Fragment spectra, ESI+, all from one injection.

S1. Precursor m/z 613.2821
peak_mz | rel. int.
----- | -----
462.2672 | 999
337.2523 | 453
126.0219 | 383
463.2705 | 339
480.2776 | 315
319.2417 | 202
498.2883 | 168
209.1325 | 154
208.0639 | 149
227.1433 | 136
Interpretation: Tentatively 3-Sulfocholyltaurine, CC(CCC(=O)NCCS(=O)(=O)O)C1CCC2C3C(O)CC4CC(OS(=O)(=O)O)CCC4(C)C3CC(O)C12C or a related isomer (C26H45NO10S2, [M+NH4]+). Class: Steroids and steroid derivatives. (p = 0.52). Observed at 187 s.
Peak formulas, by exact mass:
- 498.2883 C23H48NO6S2+ loss of C3HNO4
- 227.1433 C16H19O+
- 208.0639 C7H14NO4S+
- 126.0219 C2H8NO3S+
Chance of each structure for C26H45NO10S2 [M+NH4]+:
- 3-Sulfocholyltaurine, CC(CCC(=O)NCCS(=O)(=O)O)C1CCC2C3C(O)CC4CC(OS(=O)(=O)O)CCC4(C)C3CC(O)C12C (28%)
- CC(CCC(=O)NCCS(=O)(=O)O)C1CCC2C3C(OS(=O)(=O)O)CC4CC(O)CCC4(C)C3CC(O)C12C (14%)
- CC(CCC(=O)NCCS(=O)(=O)O)C1CCC2C3C(O)CC4CC(O)CCC4(C)C3CC(OS(=O)(=O)O)C12C (in silico) (3%)
- other (55%)

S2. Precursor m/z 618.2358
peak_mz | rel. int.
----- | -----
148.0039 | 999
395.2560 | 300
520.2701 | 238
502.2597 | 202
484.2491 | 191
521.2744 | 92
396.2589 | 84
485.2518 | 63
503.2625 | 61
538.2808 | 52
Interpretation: Tentatively 3-Sulfocholyltaurine, CC(CCC(=O)NCCS(=O)(=O)O)C1CCC2C3C(O)CC4CC(OS(=O)(=O)O)CCC4(C)C3CC(O)C12C or a related isomer (C26H45NO10S2, [M+Na]+). (p = 0.52). Observed at 187 s.
Peak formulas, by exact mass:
- 538.2808 C26H45NNaO7S+ loss of SO3
- 520.2701 C26H43NNaO6S+ loss of H2O4S
Chance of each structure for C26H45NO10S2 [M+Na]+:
- 3-Sulfocholyltaurine, CC(CCC(=O)NCCS(=O)(=O)O)C1CCC2C3C(O)CC4CC(OS(=O)(=O)O)CCC4(C)C3CC(O)C12C (14%)
- CC(CCC(=O)NCCS(=O)(=O)O)C1CCC2C3C(OS(=O)(=O)O)CC4CC(O)CCC4(C)C3CC(O)C12C (9%)
- CC(CCC(=O)NCCS(=O)(=O)O)C1CCC2C3C(OS(=O)(=O)O)C(O)C4CC(O)CCC4(C)C3CCC12C (7%)
- other (70%)

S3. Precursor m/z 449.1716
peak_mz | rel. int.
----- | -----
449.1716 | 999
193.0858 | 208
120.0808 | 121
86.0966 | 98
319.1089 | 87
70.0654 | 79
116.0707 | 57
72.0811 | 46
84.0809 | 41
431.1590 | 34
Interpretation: Mass differences fit H2O to 431.1590. Formula candidates: C25H25N2O6+, score 0.51. The first would be C25H24N2O6 as [M+H]+. If C25H25N2O6+: peaks explained: 431.1590 C25H23N2O5+, 319.1089 C19H15N2O3+, 193.0858 C11H13O3+, 120.0808 C8H10N+, 116.0707 C5H10NO2+, 86.0966 C5H12N+, 84.0809 C5H10N+, 72.0811 C4H10N+, 70.0654 C4H8N+. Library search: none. Observed at 181 s.

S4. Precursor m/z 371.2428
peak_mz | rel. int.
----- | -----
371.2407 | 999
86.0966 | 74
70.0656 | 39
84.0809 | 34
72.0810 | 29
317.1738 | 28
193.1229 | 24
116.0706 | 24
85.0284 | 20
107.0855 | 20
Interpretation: Fragments with one fitting formula: 116.0706 C5H10NO2+, 107.0855 C8H11+, 86.0966 C5H12N+, 85.0284 C4H5O2+, 84.0809 C5H10N+, 72.0810 C4H10N+, 70.0656 C4H8N+. Commonly read as 86.0966 (leucine or isoleucine immonium), 84.0809 (lysine or pipecolate immonium), 70.0656 (proline immonium), though other structures fit. Formula: undetermined. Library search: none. Observed at 175 s.

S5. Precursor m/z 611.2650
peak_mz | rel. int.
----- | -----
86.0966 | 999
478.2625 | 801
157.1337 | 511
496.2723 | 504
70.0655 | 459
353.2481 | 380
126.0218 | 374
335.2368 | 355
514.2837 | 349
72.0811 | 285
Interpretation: Ion formula probably C26H47N2O10S2+. This ion alone may not settle the call. (p = 0.72). Observed at 175 s.
Peak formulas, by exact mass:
- 514.2837 C26H44NO7S+ loss of H3NO3S
- 496.2723 C23H46NO6S2+ loss of C3HNO4
- 157.1337 C8H17N2O+
- 126.0218 C2H8NO3S+
- 86.0966 C5H12N+
- 72.0811 C4H10N+
- 70.0655 C4H8N+

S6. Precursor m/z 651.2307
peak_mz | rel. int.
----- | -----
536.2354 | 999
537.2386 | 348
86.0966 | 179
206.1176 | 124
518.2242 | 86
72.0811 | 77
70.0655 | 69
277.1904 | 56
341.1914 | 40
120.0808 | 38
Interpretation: Fragments with one fitting formula: 86.0966 C5H12N+, 72.0811 C4H10N+, 70.0655 C4H8N+. Commonly read as 86.0966 (leucine or isoleucine immonium), though other structures fit. Formula: undetermined. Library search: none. Observed at 188 s.

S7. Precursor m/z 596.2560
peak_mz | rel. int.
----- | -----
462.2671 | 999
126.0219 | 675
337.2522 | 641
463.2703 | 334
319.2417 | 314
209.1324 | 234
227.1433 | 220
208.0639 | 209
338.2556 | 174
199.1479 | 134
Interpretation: Tentatively 3-Sulfocholyltaurine, CC(CCC(=O)NCCS(=O)(=O)O)C1CCC2C3C(O)CC4CC(OS(=O)(=O)O)CCC4(C)C3CC(O)C12C or a related isomer (C26H45NO10S2, [M+H]+). (p = 0.52). Observed at 187 s.
Peak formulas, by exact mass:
- 337.2522 C24H33O+
- 319.2417 C24H31+
- 227.1433 C16H19O+
- 209.1324 C16H17+
- 208.0639 C7H14NO4S+
- 199.1479 C15H19+
- 126.0219 C2H8NO3S+
Chance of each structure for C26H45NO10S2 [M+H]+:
- 3-Sulfocholyltaurine, CC(CCC(=O)NCCS(=O)(=O)O)C1CCC2C3C(O)CC4CC(OS(=O)(=O)O)CCC4(C)C3CC(O)C12C (40%)
- CC(CCC(=O)NCCS(=O)(=O)O)C1CCC2C3C(OS(=O)(=O)O)CC4CC(O)CCC4(C)C3CC(O)C12C (13%)
- CC(CCC(=O)NCCS(=O)(=O)O)C1CCC2C3C(OS(=O)(=O)O)C(O)C4CC(O)CCC4(C)C3CCC12C (6%)
- other (41%)

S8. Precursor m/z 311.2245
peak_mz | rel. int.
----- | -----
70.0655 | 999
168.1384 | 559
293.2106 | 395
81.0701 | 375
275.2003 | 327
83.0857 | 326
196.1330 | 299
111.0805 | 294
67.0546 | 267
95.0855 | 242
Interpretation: Fragments with one fitting formula: 95.0855 C7H11+, 83.0857 C6H11+, 81.0701 C6H9+, 70.0655 C4H8N+, 67.0546 C5H7+. Commonly read as 70.0655 (proline immonium), though other structures fit. Formula: undetermined. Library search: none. Observed at 183 s.

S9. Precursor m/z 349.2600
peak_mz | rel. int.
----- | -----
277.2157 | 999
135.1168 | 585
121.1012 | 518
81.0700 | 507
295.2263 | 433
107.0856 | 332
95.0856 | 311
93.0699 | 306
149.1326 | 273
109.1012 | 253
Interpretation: Fragments with one fitting formula: 149.1326 C11H17+, 135.1168 C10H15+, 121.1012 C9H13+, 109.1012 C8H13+, 107.0856 C8H11+, 95.0856 C7H11+, 93.0699 C7H9+, 81.0700 C6H9+. Formula candidates: C19H33N4O2+, score 0.19. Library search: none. Observed at 176 s.

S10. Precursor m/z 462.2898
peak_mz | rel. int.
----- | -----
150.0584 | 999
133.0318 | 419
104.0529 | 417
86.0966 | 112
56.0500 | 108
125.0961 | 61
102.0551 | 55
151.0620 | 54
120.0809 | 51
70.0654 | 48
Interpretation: Ion formula probably C23H44NO6S+. (p = 0.72). Observed at 177 s.
Peak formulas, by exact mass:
- 150.0584 C5H12NO2S+
- 133.0318 C5H9O2S+
- 125.0961 C8H13O+
- 120.0809 C8H10N+
- 104.0529 C4H10NS+
- 102.0551 C4H8NO2+
- 86.0966 C5H12N+
- 70.0654 C4H8N+
- 56.0500 C3H6N+

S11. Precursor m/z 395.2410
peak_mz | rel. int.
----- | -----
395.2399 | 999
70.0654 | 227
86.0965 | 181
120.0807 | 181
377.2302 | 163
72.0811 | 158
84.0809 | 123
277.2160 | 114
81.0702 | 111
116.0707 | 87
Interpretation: Mass differences fit H2O to 377.2302. Fragments with one fitting formula: 120.0807 C8H10N+, 116.0707 C5H10NO2+, 86.0965 C5H12N+, 84.0809 C5H10N+, 81.0702 C6H9+, 72.0811 C4H10N+, 70.0654 C4H8N+. Commonly read as 120.0807 (phenylalanine immonium), 86.0965 (leucine or isoleucine immonium), 84.0809 (lysine or pipecolate immonium), though other structures fit. Formula: undetermined. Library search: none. Observed at 180 s.

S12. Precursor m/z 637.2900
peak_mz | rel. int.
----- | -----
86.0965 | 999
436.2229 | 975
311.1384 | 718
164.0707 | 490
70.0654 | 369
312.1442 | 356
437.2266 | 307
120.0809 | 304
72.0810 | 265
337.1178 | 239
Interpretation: Ion C33H41N4O9+, likely [M+H]+ of C33H40N4O9; structure open. (p = 0.75). Observed at 177 s.
Peak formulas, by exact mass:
- 436.2229 C25H30N3O4+
- 337.1178 C19H17N2O4+
- 311.1384 C18H19N2O3+
- 164.0707 C9H10NO2+
- 120.0809 C8H10N+
- 86.0965 C5H12N+
- 72.0810 C4H10N+
- 70.0654 C4H8N+

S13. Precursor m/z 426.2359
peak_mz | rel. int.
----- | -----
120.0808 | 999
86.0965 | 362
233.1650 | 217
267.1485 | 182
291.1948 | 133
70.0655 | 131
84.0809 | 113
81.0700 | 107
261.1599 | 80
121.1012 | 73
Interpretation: Tentatively Leu-Phe-Phe, CC(C)CC(N)C(=O)NC(Cc1ccccc1)C(=O)NC(Cc1ccccc1)C(=O)O or a related isomer (C24H31N3O4, [M+H]+). (p = 0.52). Observed at 186 s.
Peak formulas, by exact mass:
- 291.1948 C18H27O3+ loss of C6H5N3O
- 267.1485 C17H19N2O+ loss of C7H13NO3
- 261.1599 C15H21N2O2+ loss of C9H11NO2
- 233.1650 C14H21N2O+ loss of C10H11NO3
- 121.1012 C9H13+
- 120.0808 C8H10N+
- 86.0965 C5H12N+
- 84.0809 C5H10N+
- 81.0700 C6H9+
- 70.0655 C4H8N+
Chance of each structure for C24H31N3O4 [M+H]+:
- Phe-Leu-Phe, CC(C)CC(NC(=O)C(N)Cc1ccccc1)C(=O)NC(Cc1ccccc1)C(=O)O (25%)
- Leu-Phe-Phe, CC(C)CC(N)C(=O)NC(Cc1ccccc1)C(=O)NC(Cc1ccccc1)C(=O)O (14%)
- Phe-Phe-Leu, CC(C)CC(NC(=O)C(Cc1ccccc1)NC(=O)C(N)Cc1ccccc1)C(=O)O (4%)
- Phe-Ile-Phe, CCC(C)C(NC(=O)C(N)Cc1ccccc1)C(=O)NC(Cc1ccccc1)C(=O)O (3%)
- other (54%)

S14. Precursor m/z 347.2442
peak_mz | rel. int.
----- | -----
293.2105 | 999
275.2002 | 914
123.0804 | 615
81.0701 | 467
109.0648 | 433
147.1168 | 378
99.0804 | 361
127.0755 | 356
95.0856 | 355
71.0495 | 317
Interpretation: Fragments with one fitting formula: 147.1168 C11H15+, 95.0856 C7H11+, 81.0701 C6H9+. Formula: undetermined. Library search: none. Observed at 182 s.

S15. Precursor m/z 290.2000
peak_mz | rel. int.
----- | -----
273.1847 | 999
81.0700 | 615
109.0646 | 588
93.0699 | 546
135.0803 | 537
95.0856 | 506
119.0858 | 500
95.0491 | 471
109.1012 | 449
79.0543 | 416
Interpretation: Fragments with one fitting formula: 109.1012 C8H13+, 95.0856 C7H11+, 81.0700 C6H9+, 79.0543 C6H7+. Formula: undetermined. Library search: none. Observed at 181 s.

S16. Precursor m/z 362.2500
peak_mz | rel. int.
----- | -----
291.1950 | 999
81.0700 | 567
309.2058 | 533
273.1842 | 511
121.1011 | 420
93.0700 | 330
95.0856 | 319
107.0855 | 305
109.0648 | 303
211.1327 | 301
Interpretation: Fragments with one fitting formula: 121.1011 C9H13+, 107.0855 C8H11+, 95.0856 C7H11+, 93.0700 C7H9+, 81.0700 C6H9+. Formula: undetermined. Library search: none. Observed at 186 s.

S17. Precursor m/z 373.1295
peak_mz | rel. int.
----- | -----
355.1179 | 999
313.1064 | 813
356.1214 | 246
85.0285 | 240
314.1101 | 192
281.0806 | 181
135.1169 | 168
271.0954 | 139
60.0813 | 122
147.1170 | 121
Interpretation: Ion C20H21O7+, likely [M+H]+ of C20H20O7; structure open. (p = 0.88). Observed at 183 s.
Peak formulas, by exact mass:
- 355.1179 C20H19O6+ loss of H2O
- 313.1064 C18H17O5+ loss of C2H4O2
- 281.0806 C17H13O4+ loss of C3H8O3
- 271.0954 C16H15O4+ loss of C4H6O3
- 147.1170 C11H15+
- 135.1169 C10H15+
- 85.0285 C4H5O2+

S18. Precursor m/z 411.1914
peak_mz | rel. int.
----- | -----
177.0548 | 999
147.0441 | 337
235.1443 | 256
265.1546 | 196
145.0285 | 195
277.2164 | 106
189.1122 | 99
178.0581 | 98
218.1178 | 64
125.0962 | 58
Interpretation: Likely COc1cc(C=CC(=O)NCCCCNC(=O)C=Cc2ccc(O)cc2)ccc1O (C23H26N2O5, [M+H]+). (p = 0.72). Observed at 190 s.
Peak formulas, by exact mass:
- 265.1546 C14H21N2O3+ loss of C9H6O2
- 235.1443 C13H19N2O2+ from *NCCCCNC(=O)C=Cc1ccc(O)cc1
- 218.1178 C13H16NO2+ from *CCCCNC(=O)C=Cc1ccc(O)cc1
- 189.1122 C9H17O4+
- 177.0548 C10H9O3+ feruloyl acylium
- 147.0441 C9H7O2+ coumaroyl acylium
- 145.0285 C9H5O2+
- 125.0962 C8H13O+
Chance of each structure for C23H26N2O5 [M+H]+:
- COc1cc(C=CC(=O)NCCCCNC(=O)C=Cc2ccc(O)cc2)ccc1O (72%)
- Coumaroyl feruloylputrescine, COc1cc(C=CC(=O)N(CCCCN)C(=O)C=Cc2ccc(O)cc2)ccc1O (4%)
- other (24%)

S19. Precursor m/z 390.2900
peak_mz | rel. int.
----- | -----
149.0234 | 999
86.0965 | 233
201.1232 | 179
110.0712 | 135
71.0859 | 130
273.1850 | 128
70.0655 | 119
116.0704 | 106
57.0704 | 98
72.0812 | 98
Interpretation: Fragments with one fitting formula: 116.0704 C5H10NO2+, 86.0965 C5H12N+, 72.0812 C4H10N+, 71.0859 C5H11+, 70.0655 C4H8N+, 57.0704 C4H9+. Commonly read as 86.0965 (leucine or isoleucine immonium), though other structures fit. Formula: undetermined. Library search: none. Observed at 174 s.

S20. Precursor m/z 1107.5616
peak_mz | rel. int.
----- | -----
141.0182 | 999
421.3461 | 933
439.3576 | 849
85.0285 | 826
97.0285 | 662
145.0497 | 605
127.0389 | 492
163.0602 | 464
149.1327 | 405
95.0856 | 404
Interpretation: Tentatively CC1(C)CC2C3=CCC4C5(C)CCC(OC6OC(C(=O)O)C(O)C(O)C6OC6OC(CO)C(O)C(O)C6OC6OC(CO)C(O)C(O)C6O)C(C)(CO)C5CCC4(C)C3(C)CCC2(C)C(OC2OCC(O)C(O)C2O)C1O or a related isomer (C53H86O24, [M+H]+). (p = 0.53). Observed at 182 s.
Peak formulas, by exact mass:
- 439.3576 C30H47O2+
- 421.3461 C30H45O+
- 163.0602 C6H11O5+
- 149.1327 C11H17+
- 145.0497 C6H9O4+
- 141.0182 C6H5O4+
- 127.0389 C6H7O3+
- 97.0285 C5H5O2+
- 95.0856 C7H11+
- 85.0285 C4H5O2+
Chance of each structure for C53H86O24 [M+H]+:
- Soyasaponin A2, CC1(C)CC2C3=CCC4C5(C)CCC(OC6OC(C(=O)O)C(O)C(O)C6OC6OC(CO)C(O)C(O)C6O)C(C)(CO)C5CCC4(C)C3(C)CCC2(C)C(OC2OCC(O)C(OC3OC(CO)C(O)C(O)C3O)C2O)C1O (30%)
- CC1(C)CC2C3=CCC4C5(C)CCC(OC6OC(C(=O)O)C(O)C(O)C6OC6OC(CO)C(O)C(O)C6O)C(C)(CO)C5CCC4(C)C3(C)CCC2(C)C(OC2OCC(O)C(O)C2OC2OC(CO)C(O)C(O)C2O)C1O (12%)
- CC1(C)CC2C3=CCC4C5(C)CCC(OC6OC(C(=O)O)C(O)C(O)C6OC6OC(CO)C(O)C(O)C6OC6OC(CO)C(O)C(O)C6O)C(C)(CO)C5CCC4(C)C3(C)CCC2(C)C(OC2OCC(O)C(O)C2O)C1O (6%)
- CC1(C)CC(O)C2(CO)C(O)CC3(C)C(=CCC4C5(C)CCC(OC6OC(C(=O)O)C(O)C(OC7OCC(O)C(O)C7OC7OC(CO)C(O)C(O)C7O)C6OC6OC(CO)C(O)C(O)C6O)C(C)(C)C5CCC43C)C2C1 (6%)
- other (46%)

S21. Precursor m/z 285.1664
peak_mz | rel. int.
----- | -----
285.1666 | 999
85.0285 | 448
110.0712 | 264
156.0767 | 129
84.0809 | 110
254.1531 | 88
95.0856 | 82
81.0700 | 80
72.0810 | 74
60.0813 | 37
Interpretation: Fragments with one fitting formula: 95.0856 C7H11+, 85.0285 C4H5O2+, 84.0809 C5H10N+, 81.0700 C6H9+, 72.0810 C4H10N+, 60.0813 C3H10N+. Commonly read as 85.0285 (the acylcarnitine marker), 84.0809 (lysine or pipecolate immonium), though other structures fit. Formula: undetermined. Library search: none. Observed at 178 s.

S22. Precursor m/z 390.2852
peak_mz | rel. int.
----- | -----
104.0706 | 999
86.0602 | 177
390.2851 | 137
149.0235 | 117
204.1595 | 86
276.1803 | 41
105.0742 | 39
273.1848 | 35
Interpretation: Ion formula probably C20H40NO6+. This scan alone may not settle the call. (p = 0.67). Observed at 185 s.
Peak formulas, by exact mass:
- 390.2851 precursor
- 276.1803 C13H26NO5+ loss of C7H14O
- 204.1595 C10H22NO3+ loss of C10H18O3
- 149.0235 C8H5O3+
- 104.0706 C4H10NO2+
- 86.0602 C4H8NO+

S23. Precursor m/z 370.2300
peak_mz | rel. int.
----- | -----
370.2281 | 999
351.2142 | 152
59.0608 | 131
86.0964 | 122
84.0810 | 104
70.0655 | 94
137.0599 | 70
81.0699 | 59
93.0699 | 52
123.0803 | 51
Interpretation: Fragments with one fitting formula: 93.0699 C7H9+, 86.0964 C5H12N+, 84.0810 C5H10N+, 81.0699 C6H9+, 70.0655 C4H8N+, 59.0608 C2H7N2+. Commonly read as 86.0964 (leucine or isoleucine immonium), 84.0810 (lysine or pipecolate immonium), 70.0655 (proline immonium), though other structures fit. Formula: undetermined. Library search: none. Observed at 185 s.

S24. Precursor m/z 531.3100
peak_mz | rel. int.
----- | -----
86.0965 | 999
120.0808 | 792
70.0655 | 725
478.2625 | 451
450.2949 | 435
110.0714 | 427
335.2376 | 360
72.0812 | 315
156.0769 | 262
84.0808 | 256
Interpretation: Ion formula probably C26H47N2O7S+. This ion alone may not settle the call. (p = 0.78). Observed at 184 s.
Peak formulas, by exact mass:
- 478.2625 C26H40NO5S+ loss of 2 H2O + NH3
- 120.0808 C8H10N+
- 86.0965 C5H12N+
- 84.0808 C5H10N+
- 72.0812 C4H10N+
- 70.0655 C4H8N+

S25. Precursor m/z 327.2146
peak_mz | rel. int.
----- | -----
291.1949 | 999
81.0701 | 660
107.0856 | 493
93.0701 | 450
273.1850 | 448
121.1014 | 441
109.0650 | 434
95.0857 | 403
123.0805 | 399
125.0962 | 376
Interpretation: Mass differences fit 2 H2O to 291.1949, 3 H2O to 273.1850. Fragments with one fitting formula: 121.1014 C9H13+, 107.0856 C8H11+, 95.0857 C7H11+, 93.0701 C7H9+, 81.0701 C6H9+. Formula: undetermined. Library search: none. Observed at 186 s.

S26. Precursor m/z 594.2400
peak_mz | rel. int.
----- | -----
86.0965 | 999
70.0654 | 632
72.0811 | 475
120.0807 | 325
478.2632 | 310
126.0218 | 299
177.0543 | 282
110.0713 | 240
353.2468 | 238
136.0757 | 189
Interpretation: Ion C26H44NO10S2+, likely [M+H]+ of C26H43NO10S2; structure open. This scan alone may not settle the call. (p = 0.70). Observed at 179 s.
Peak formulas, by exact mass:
- 353.2468 C24H33O2+
- 177.0543 C10H9O3+
- 136.0757 C8H10NO+
- 126.0218 C2H8NO3S+
- 120.0807 C8H10N+
- 86.0965 C5H12N+
- 72.0811 C4H10N+
- 70.0654 C4H8N+

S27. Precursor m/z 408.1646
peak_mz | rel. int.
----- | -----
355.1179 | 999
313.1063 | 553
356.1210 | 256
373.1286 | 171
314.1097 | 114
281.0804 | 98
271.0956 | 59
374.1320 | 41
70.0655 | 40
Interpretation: Ion C20H26NO8+, likely [M+NH4]+ of C20H22O8; structure open. (p = 0.73). Observed at 182 s.
Peak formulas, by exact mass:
- 373.1286 C20H21O7+ loss of H2O + NH3
- 355.1179 C20H19O6+ loss of 2 H2O + NH3
- 313.1063 C18H17O5+ loss of C2H9NO3
- 281.0804 C17H13O4+ loss of C3H13NO4
- 271.0956 C16H15O4+ loss of C4H11NO4
Chance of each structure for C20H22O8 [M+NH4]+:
- COc1cc(CCC(=O)O)cc(-c2cc(CCC(=O)O)cc(OC)c2O)c1O (43%)
- COc1ccc(-c2c(C(=O)O)cc(OC)c(OC)c2OC)c(CCC(=O)O)c1 (5%)
- other (52%)

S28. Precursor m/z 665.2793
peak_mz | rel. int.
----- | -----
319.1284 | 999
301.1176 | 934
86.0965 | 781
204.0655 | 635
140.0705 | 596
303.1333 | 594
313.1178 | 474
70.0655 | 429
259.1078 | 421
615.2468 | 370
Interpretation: Ion C34H41N4O10+, likely [M+H]+ of C34H40N4O10; structure open. (p = 0.79). Observed at 174 s.
Peak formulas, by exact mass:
- 615.2468 C33H35N4O8+ loss of CH6O2
- 319.1284 C16H19N2O5+
- 313.1178 C17H17N2O4+
- 303.1333 C16H19N2O4+
- 301.1176 C16H17N2O4+
- 259.1078 C14H15N2O3+
- 204.0655 C11H10NO3+
- 140.0705 C7H10NO2+
- 86.0965 C5H12N+
- 70.0655 C4H8N+

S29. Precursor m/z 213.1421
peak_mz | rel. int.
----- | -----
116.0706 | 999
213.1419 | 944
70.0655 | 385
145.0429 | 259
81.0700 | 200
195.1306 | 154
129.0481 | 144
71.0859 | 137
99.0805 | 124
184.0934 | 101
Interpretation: Mass differences fit H2O to 195.1306. Fragments with one fitting formula: 81.0700 C6H9+, 71.0859 C5H11+, 70.0655 C4H8N+. Commonly read as 70.0655 (proline immonium), though other structures fit. Formula: undetermined. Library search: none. Observed at 182 s.

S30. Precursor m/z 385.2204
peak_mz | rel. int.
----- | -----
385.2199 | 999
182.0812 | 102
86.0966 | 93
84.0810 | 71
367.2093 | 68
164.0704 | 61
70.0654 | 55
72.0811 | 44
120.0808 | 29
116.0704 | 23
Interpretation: Mass differences fit H2O to 367.2093. Fragments with one fitting formula: 120.0808 C8H10N+, 116.0704 C5H10NO2+, 86.0966 C5H12N+, 84.0810 C5H10N+, 72.0811 C4H10N+, 70.0654 C4H8N+. Commonly read as 120.0808 (phenylalanine immonium), 86.0966 (leucine or isoleucine immonium), 84.0810 (lysine or pipecolate immonium), though other structures fit. Formula: undetermined. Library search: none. Observed at 173 s.

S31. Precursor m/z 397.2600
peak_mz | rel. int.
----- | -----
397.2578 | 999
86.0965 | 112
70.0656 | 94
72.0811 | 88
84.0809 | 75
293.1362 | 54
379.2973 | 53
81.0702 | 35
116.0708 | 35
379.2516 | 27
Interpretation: Mass differences fit H2O to 379.2516. Fragments with one fitting formula: 116.0708 C5H10NO2+, 86.0965 C5H12N+, 84.0809 C5H10N+, 81.0702 C6H9+, 72.0811 C4H10N+, 70.0656 C4H8N+. Commonly read as 86.0965 (leucine or isoleucine immonium), 84.0809 (lysine or pipecolate immonium), 70.0656 (proline immonium), though other structures fit. Formula candidates: C23H33N4O2+, score 0.29. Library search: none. Observed at 178 s.

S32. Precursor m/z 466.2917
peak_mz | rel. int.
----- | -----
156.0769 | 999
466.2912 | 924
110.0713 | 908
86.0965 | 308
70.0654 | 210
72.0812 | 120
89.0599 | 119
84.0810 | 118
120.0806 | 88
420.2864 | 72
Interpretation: Ion formula probably C24H40N3O6+. (p = 0.53). Observed at 175 s.
Peak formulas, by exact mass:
- 466.2912 precursor
- 420.2864 C23H38N3O4+ loss of CH2O2
- 156.0769 C6H10N3O2+
- 120.0806 C8H10N+
- 110.0713 C5H8N3+
- 86.0965 C5H12N+
- 84.0810 C5H10N+
- 72.0812 C4H10N+
- 70.0654 C4H8N+

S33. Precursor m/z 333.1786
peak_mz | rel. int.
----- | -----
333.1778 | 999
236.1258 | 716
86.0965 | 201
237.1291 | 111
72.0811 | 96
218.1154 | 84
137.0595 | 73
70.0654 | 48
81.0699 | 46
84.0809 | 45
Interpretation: Ion C16H26N2NaO4+, likely [M+Na]+ of C16H26N2O4; structure open. This scan alone may not settle the call. (p = 0.91). Observed at 182 s.
Peak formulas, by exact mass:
- 333.1778 precursor
- 236.1258 C11H19NNaO3+ loss of C5H7NO
- 218.1154 C11H17NNaO2+ loss of C5H9NO2
- 137.0595 C8H9O2+ loss of C8H17N2NaO2
- 86.0965 C5H12N+
- 84.0809 C5H10N+
- 81.0699 C6H9+
- 72.0811 C4H10N+
- 70.0654 C4H8N+

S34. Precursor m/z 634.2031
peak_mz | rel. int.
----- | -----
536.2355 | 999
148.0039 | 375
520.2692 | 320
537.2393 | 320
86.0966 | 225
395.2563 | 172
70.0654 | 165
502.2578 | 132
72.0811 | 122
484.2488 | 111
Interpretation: Fragments with one fitting formula: 86.0966 C5H12N+, 72.0811 C4H10N+, 70.0654 C4H8N+. Commonly read as 86.0966 (leucine or isoleucine immonium), 70.0654 (proline immonium), though other structures fit. Formula: undetermined. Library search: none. Observed at 188 s.

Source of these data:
Source: Mus musculus
Instrument: Q Exactive
Preparation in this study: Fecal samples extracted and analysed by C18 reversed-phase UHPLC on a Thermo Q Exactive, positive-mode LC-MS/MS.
Sample: strain: C57BL/6N; treatment: sleep disruption; medium: regular chow diet; material: feces; time: day 4 of sleep disruption; latitude and longitude as deposited: 42.06 N, 87.67 W; method: C18 RP UHPLC, Q Exactive, positive mode
Title: ONR MouseStudy
